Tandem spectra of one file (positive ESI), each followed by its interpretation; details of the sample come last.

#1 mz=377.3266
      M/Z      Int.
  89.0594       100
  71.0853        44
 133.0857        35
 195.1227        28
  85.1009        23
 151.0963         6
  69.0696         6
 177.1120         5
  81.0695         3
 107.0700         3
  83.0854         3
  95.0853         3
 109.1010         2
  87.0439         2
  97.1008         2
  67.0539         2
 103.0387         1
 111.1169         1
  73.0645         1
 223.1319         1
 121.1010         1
Tentatively 2-[2-[2-(2-tridecoxyethoxy)ethoxy]ethoxy]ethanol, CCCCCCCCCCCCCOCCOCCOCCOCCO or a related isomer (C21H44O5, [M+H]+). Class: Organooxygen compounds. (p = 0.57). Retention 10.9 min.
Peaks: 69.0696 C5H9+; 71.0853 C5H11+; 85.1009 C6H13+; 151.0963 C6H15O4+; 195.1227 C8H19O5+
Possible structures for C21H44O5 [M+H]+ (probability): 2-[2-[2-(2-tridecoxyethoxy)ethoxy]ethoxy]ethanol, CCCCCCCCCCCCCOCCOCCOCCOCCO 0.57; something else 0.43

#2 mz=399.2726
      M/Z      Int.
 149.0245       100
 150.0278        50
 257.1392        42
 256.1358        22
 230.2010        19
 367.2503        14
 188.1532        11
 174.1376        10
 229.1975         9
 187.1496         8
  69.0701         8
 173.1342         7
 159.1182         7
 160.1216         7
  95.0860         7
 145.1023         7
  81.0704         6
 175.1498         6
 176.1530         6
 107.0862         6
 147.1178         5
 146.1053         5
Tentative composition C20H40NaO6+. This scan alone may not settle the call. Retention 10.9 min.

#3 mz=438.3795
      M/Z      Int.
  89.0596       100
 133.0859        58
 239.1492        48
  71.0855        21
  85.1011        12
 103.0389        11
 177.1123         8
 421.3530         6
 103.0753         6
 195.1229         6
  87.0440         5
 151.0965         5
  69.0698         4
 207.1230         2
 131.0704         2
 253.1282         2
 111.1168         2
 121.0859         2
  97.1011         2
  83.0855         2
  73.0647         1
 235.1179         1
Ion C23H52NO6+, likely [M+NH4]+ of C23H48O6; structure open. Class: Organooxygen compounds. (p = 0.89). Retention 10.9 min.
Peaks: 71.0855 C5H11+; 85.1011 C6H13+; 87.0440 C4H7O2+; 103.0389 C4H7O3+; 103.0753 C5H11O2+; 151.0965 C6H15O4+; 195.1229 C8H19O5+; 239.1492 C10H23O6+; 421.3530 C23H49O6+
Possible structures for C23H48O6 [M+NH4]+ (probability): 2-[2-[2-[2-(2-tridecoxyethoxy)ethoxy]ethoxy]ethoxy]ethanol, CCCCCCCCCCCCCOCCOCCOCCOCCOCCO 0.30; CCCCCCCCCCCC(C)OCCOCCOCCOCCOCCO (in silico) 0.07; something else 0.63

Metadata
Organism: Burkholderia
Acquired on: Orbitrap ID-X
Study design: Lasso peptide biosynthetic gene clusters were expressed in heterologous hosts (Burkholderia, Escherichia coli, Streptomyces coelicolor). Cultures were grown in different media and extracted with several methods, with empty-vector strains as controls.
Method: Orbitrap ID-X LC-MS/MS
Medium: 2S4G
Extract: butanol
Project: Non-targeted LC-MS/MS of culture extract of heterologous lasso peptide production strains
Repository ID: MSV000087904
